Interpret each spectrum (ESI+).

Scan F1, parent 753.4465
753.4463/1.000 <precursor>
133.0857/0.324 <C6H13O3+>
177.1122/0.212 <C8H17O4+>
277.1637/0.116 <C13H25O6+>
189.1123/0.109 <C9H17O4+>
233.1376/0.104 <C11H21O5+>
283.1771/0.103
221.1385/0.100 <C10H21O5+>
265.1669/0.070
709.4202/0.068 <C31H65O17+>
101.0587/0.064 <C5H9O2+>
215.1325/0.064
239.1480/0.061 <C10H23O6+>
365.2177/0.059 <C17H33O8+>
515.3008/0.055
559.3279/0.055
603.3580/0.050 <C27H55O14+>
339.2062/0.047
195.1207/0.044
178.1193/0.044
735.4279/0.044
427.2525/0.043 <C19H39O10+>
145.0841/0.043
134.0902/0.042
365.2611/0.041
353.2145/0.038
131.0675/0.037
214.1179/0.037
187.0937/0.036
321.1903/0.035 <C15H29O7+>
621.3726/0.035
371.2335/0.034
295.1741/0.032 <C13H27O7+>
327.1991/0.031
710.4228/0.031
476.2687/0.030
Result: Tentative composition C33H69O18+. Eluted at 3.7 min.

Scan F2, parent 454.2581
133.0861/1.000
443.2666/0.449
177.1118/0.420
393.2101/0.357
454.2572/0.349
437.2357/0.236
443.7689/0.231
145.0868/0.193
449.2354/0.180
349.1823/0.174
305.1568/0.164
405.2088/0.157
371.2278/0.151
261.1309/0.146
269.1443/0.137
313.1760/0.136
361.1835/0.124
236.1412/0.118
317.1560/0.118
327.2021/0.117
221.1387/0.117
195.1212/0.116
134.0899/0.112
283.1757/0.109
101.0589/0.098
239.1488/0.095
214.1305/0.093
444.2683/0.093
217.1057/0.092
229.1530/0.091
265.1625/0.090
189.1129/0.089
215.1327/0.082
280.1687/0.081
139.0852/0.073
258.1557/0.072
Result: Fragments with one fitting formula: 145.0868 C7H13O3+, 133.0861 C6H13O3+. Possible markers: 133.0861 (polyethylene glycol unit). Formula: undetermined. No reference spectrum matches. Eluted at 3.9 min.

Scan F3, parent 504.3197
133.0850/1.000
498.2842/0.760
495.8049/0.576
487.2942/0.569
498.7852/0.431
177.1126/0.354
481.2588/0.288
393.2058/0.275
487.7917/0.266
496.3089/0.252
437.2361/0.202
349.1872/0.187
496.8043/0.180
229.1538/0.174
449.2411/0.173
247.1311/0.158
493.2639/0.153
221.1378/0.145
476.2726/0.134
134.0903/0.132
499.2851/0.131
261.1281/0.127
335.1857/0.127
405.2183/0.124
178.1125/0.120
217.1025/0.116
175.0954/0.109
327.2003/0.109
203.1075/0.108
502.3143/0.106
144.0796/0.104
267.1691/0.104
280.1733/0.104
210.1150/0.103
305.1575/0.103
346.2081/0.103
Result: Losses from the precursor: NH3 to 487.2942. Formula: undetermined. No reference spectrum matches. Eluted at 4.0 min.

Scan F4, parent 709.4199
709.4194/1.000 <precursor>
133.0865/0.488 <C6H13O3+>
177.1127/0.381 <C8H17O4+>
233.1370/0.194 <C11H21O5+>
221.1370/0.130 <C10H21O5+>
277.1635/0.112 <C13H25O6+>
239.1434/0.110 <C17H19O+>
283.1732/0.110
189.1126/0.104 <C9H17O4+>
265.1629/0.090 <C12H25O6+>
489.2864/0.087
427.2513/0.080 <C19H39O10+>
145.0848/0.073
309.1890/0.068 <C14H29O7+>
219.1252/0.067
327.2000/0.064 <C14H31O8+>
134.0883/0.064
131.0685/0.050
471.2722/0.049
171.1030/0.047
116.0706/0.044
190.1180/0.041
175.0971/0.040 <C8H15O4+>
182.0771/0.039
215.1287/0.039 <C11H19O4+>
321.1901/0.038 <C15H29O7+>
526.2330/0.036
136.0738/0.032
339.2031/0.031 <C15H31O8+>
603.3549/0.030 <C27H55O14+>
707.3224/0.030
146.0955/0.030
391.1977/0.030
515.3020/0.030
428.2608/0.029
665.3918/0.028 <C29H61O16+>
Result: C31H65O17+; most likely C31H64O17 as [M+H]+. No structure assigned. This scan alone may not settle the call. Eluted at 3.7 min.

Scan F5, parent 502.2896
502.2912/1.000 <precursor>
236.1274/0.402 <C13H18NO3+>
137.0590/0.191 <C8H9O2+>
206.1182/0.100 <C12H16NO2+>
235.1436/0.091 <C13H19N2O2+>
179.0692/0.079
237.1327/0.068
500.2821/0.068
307.1995/0.063
306.2193/0.059 <C19H30O3+•>
130.1212/0.053
324.2262/0.047 <C17H30N3O3+>
107.0529/0.045
130.0866/0.043 <C6H12NO2+>
250.1446/0.040 <C14H20NO3+>
138.0620/0.039
486.2642/0.037
146.1188/0.034
112.1117/0.033 <C7H14N+>
251.1433/0.032 <C18H19O+>
173.1244/0.032
240.0958/0.031
205.1324/0.031 <C12H17N2O+>
257.0892/0.030
143.1200/0.029
354.1696/0.028 <C21H24NO4+>
181.0979/0.026 <C9H13N2O2+>
345.1032/0.026
203.1476/0.025
231.0978/0.025 <C9H15N2O5+>
137.0813/0.025 <C5H13O4+>
398.2416/0.025
290.1701/0.025 <C12H24N3O5+>
279.1509/0.024
274.1169/0.023 <C14H16N3O3+>
300.1554/0.022 <C13H22N3O5+>
Result: C27H40N3O6+; most likely C27H39N3O6 as [M+H]+. No structure assigned. This scan alone may not settle the call. Eluted at 3.6 min.
Ranked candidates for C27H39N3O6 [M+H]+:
  COc1cc(CCC(=O)NCCCCNCCCNC(=O)CCc2ccc(O)c(OC)c2)ccc1O (in silico) (14%)
  COc1ccc(CCC(=O)NCCCCNCCCNC(=O)CCc2ccc(OC)c(O)c2)cc1O (in silico) (3%)
  other (83%)

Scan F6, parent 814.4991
814.5000/1.000 <precursor>
133.0860/0.525 <C6H13O3+>
797.4741/0.194 <C35H73O19+>
177.1124/0.178 <C8H17O4+>
798.4711/0.105 <C34H72NO19+>
175.0966/0.056 <C8H15O4+>
99.0430/0.048 <C5H7O2+>
239.1501/0.045 <C10H23O6+>
515.3100/0.042
171.0979/0.041
189.1093/0.041
134.0900/0.040
277.1592/0.039 <C20H21O+>
89.0581/0.037
283.1737/0.035 <C12H27O7+>
371.2292/0.035
145.0841/0.033
471.2788/0.033
131.0710/0.032 <C6H11O3+>
331.1183/0.028 <C18H19O6+>
811.4042/0.027
265.1642/0.027 <C12H25O6+>
178.1158/0.026
325.1862/0.025 <C14H29O8+>
799.4744/0.024
559.3300/0.023
101.0548/0.023
341.2078/0.023
391.1543/0.023 <C24H23O5+>
446.6808/0.023
376.2130/0.021
427.2486/0.020
Result: Tentative composition C35H76NO19+. Eluted at 3.8 min.

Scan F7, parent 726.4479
726.4468/1.000 <precursor>
709.4197/0.372 <C31H65O17+>
133.0854/0.270 <C6H13O3+>
710.4232/0.161
177.1122/0.111 <C8H17O4+>
233.1388/0.030 <C11H21O5+>
145.0859/0.030 <C7H13O3+>
277.1642/0.029 <C13H25O6+>
711.4285/0.024
101.0603/0.023 <C5H9O2+>
175.0932/0.023
189.1117/0.022 <C9H17O4+>
221.1355/0.020
239.1465/0.017
178.1162/0.016
171.1008/0.016 <C9H15O3+>
383.2256/0.016 <C17H35O9+>
371.2275/0.014
304.1821/0.012
327.2009/0.012
453.2733/0.012
210.0956/0.011
265.1659/0.011
723.3257/0.011
131.0697/0.010
665.3904/0.010
187.1039/0.010
560.3343/0.010
250.1273/0.010
190.1247/0.009
321.1941/0.009
120.0808/0.009
134.0871/0.009
109.0664/0.008
298.1648/0.008
283.1735/0.008
Result: C31H68NO17+; most likely C31H64O17 as [M+NH4]+. No structure assigned. Eluted at 3.7 min.
Ranked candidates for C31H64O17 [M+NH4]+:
  OCCOCCOCCOCCOCCOCCOCCOCC(O)COCCOCCOCCOCCOCCOCCOCCO (in silico) (10%)
  other (90%)

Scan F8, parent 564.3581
547.3307/1.000 <C24H51O13+>
564.3587/0.837 <precursor>
133.0858/0.334 <C6H13O3+ (piece *CCOCCOCCO)>
548.3334/0.262
177.1147/0.183 <C11H15NO+•>
221.1373/0.102 <C10H21O5+ (piece *CCOCCOCCOCCOCCO)>
222.1131/0.087 <C12H16NO3+>
235.1094/0.079
265.1608/0.079
257.0878/0.078 <C8H17O9+>
549.3340/0.074
353.2166/0.065
217.1147/0.064
206.1161/0.063
441.2579/0.060
371.2263/0.057 <C16H35O9+ (piece *OCCOCCOCCOCCOCCOCCOCCOCCO)>
561.2553/0.056
440.2440/0.055
397.2425/0.054
249.1247/0.054
283.1778/0.052
333.1589/0.052
129.1006/0.051
136.0745/0.051
459.2786/0.050 <C20H43O11+ (piece *OCCOCCOCCOCCOCCOCCOCCOCCOCCOCCO)>
236.1257/0.050
562.2563/0.048
415.2490/0.048
201.1204/0.043
503.3020/0.042
561.3062/0.040
530.3250/0.039
145.0594/0.039
561.3576/0.038
182.0800/0.037
465.2685/0.037
Result: Likely dodecaethylene glycol, OCCOCCOCCOCCOCCOCCOCCOCCOCCOCCOCCOCCO (C24H50O13, [M+NH4]+). Likely class: Organooxygen compounds. Eluted at 3.6 min.
Ranked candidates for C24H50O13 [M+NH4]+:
  dodecaethylene glycol, OCCOCCOCCOCCOCCOCCOCCOCCOCCOCCOCCOCCO (77%)
  other (23%)

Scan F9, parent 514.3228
187.1078/1.000 <C8H15N2O3+>
514.3182/0.231 <precursor>
300.1918/0.212 <C14H26N3O4+>
188.1106/0.127
206.1176/0.121 <C12H16NO2+>
197.1287/0.118 <C10H17N2O2+>
310.2115/0.105 <C16H28N3O3+>
187.1440/0.066 <C9H19N2O2+>
215.1396/0.058 <C10H19N2O3+>
142.1226/0.056 <C8H16NO+>
144.1004/0.051
301.1954/0.041
189.1099/0.040
145.1041/0.039
181.1033/0.038
311.2167/0.032
287.1622/0.032
219.1241/0.032
226.1181/0.032
259.0947/0.031
180.1025/0.031
116.0695/0.031
130.0848/0.030
328.2236/0.030
150.0578/0.029
188.0708/0.029
285.1298/0.029
229.1548/0.026
327.1741/0.025
398.1752/0.025
170.0621/0.025
323.1452/0.024
230.1548/0.024
152.1067/0.024
116.1043/0.024
207.1172/0.023
Result: C24H44N5O7+; most likely C24H43N5O7 as [M+H]+. No structure assigned. Eluted at 3.6 min.

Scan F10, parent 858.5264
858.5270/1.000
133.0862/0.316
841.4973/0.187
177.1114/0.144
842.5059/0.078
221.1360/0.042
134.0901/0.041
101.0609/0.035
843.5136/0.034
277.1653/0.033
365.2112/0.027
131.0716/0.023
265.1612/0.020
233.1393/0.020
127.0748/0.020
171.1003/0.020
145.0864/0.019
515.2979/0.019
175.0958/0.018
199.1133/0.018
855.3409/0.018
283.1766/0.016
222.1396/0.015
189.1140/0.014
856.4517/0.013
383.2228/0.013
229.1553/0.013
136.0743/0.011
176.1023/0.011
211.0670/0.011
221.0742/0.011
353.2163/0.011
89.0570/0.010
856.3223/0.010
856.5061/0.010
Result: Losses from the precursor: NH3 to 841.4973. Fragments with one fitting formula: 145.0864 C7H13O3+, 133.0862 C6H13O3+. Possible markers: 133.0862 (polyethylene glycol unit). Formula: undetermined. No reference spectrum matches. Eluted at 3.8 min.

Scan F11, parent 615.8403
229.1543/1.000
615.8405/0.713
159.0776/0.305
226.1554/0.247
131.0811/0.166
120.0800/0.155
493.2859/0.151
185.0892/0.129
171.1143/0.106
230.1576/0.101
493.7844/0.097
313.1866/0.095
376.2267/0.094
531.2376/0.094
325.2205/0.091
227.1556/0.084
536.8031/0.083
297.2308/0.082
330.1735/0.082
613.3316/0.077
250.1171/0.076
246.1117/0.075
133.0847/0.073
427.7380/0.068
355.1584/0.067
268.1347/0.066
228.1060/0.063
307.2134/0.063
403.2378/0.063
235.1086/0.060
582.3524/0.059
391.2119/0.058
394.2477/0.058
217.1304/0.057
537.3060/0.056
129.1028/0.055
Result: Fragments with one fitting formula: 131.0811 C5H11N2O2+, 129.1028 C6H13N2O+, 120.0800 C8H10N+. Possible markers: 120.0800 (phenylalanine immonium). Formula: undetermined. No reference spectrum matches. Eluted at 3.9 min.

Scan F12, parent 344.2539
185.1641/1.000 <C10H21N2O+>
213.1602/0.947 <C11H21N2O2+>
245.1851/0.226 <C12H25N2O3+>
231.1704/0.222 <C11H23N2O3+>
227.1745/0.168 <C12H23N2O2+>
214.1628/0.151
344.2522/0.139 <precursor>
132.1021/0.097 <C6H14NO2+>
186.1671/0.092
129.1028/0.085 <C6H13N2O+>
152.0522/0.085
137.0601/0.069 <C8H9O2+>
187.1452/0.069
199.1777/0.065
204.0629/0.065
213.0950/0.062
219.0809/0.059
183.1473/0.051
233.1470/0.050
215.1377/0.046 <C10H19N2O3+>
118.0885/0.042
188.0929/0.041
Result: [M+H]+ of C17H33N3O4; a weak lead is Ile-Val-Leu, CCC(C)C(N)C(=O)NC(C(=O)NC(CC(C)C)C(=O)O)C(C)C or something close to it. Likely class: Polypeptides. Eluted at 3.6 min.

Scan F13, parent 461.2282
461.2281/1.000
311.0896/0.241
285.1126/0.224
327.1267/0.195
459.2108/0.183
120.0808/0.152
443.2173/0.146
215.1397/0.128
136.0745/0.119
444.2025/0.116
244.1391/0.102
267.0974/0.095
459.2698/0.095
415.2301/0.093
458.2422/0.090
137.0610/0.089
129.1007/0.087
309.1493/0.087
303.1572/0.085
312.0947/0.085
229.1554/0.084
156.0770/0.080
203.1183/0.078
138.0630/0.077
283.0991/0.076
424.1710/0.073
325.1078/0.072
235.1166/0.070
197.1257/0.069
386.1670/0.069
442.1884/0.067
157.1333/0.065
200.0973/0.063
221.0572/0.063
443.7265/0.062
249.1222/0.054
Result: Losses from the precursor: NH3 to 444.2025, H2O to 443.2173. Fragments with one fitting formula: 120.0808 C8H10N+. Possible markers: 120.0808 (phenylalanine immonium). Formula: undetermined. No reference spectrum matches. Eluted at 3.6 min.

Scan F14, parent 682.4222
682.4207/1.000 <precursor>
665.3944/0.564 <C29H61O16+>
133.0858/0.321 <C6H13O3+>
666.3979/0.160
177.1127/0.105 <C8H17O4+>
145.0862/0.059 <C7H13O3+>
667.3989/0.057
265.1660/0.037
221.1376/0.033 <C10H21O5+>
101.0596/0.029 <C5H9O2+>
189.1110/0.029 <C9H17O4+>
233.1383/0.028 <C11H21O5+>
239.1453/0.027
134.0916/0.026
321.1873/0.019
277.1642/0.017
577.3322/0.016
178.1161/0.016
515.3096/0.015
680.3217/0.015
215.1265/0.014
621.3674/0.014
186.0859/0.014
278.1654/0.013
290.1379/0.013
327.2015/0.013
266.1629/0.012
99.0453/0.012
283.1746/0.011
Result: C29H64NO16+; most likely C29H60O16 as [M+NH4]+. No structure assigned. Eluted at 3.6 min.
Ranked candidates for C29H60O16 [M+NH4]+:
  OCCOCCOCCOCCOCCOCCOCCOCC(O)COCCOCCOCCOCCOCCOCCO (in silico) (11%)
  other (89%)

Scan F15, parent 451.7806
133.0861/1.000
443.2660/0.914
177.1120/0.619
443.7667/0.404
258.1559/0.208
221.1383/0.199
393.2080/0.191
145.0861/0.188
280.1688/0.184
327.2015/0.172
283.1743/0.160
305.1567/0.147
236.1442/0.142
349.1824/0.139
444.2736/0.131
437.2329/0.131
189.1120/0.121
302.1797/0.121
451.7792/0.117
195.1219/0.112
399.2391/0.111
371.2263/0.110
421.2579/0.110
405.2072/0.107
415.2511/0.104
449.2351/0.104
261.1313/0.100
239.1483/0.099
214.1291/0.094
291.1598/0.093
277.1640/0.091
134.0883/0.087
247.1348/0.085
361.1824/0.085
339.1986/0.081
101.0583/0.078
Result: Fragments with one fitting formula: 145.0861 C7H13O3+, 133.0861 C6H13O3+. Possible markers: 133.0861 (polyethylene glycol unit). Formula: undetermined. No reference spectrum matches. Eluted at 3.9 min.

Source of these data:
Source: Homo sapiens
Acquired on: maXis
Study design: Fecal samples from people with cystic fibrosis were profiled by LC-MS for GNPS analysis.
Material: feces
Clinical group: cystic fibrosis
Data set: CF Fecal study
Tags: cystic fibrosis, fecal
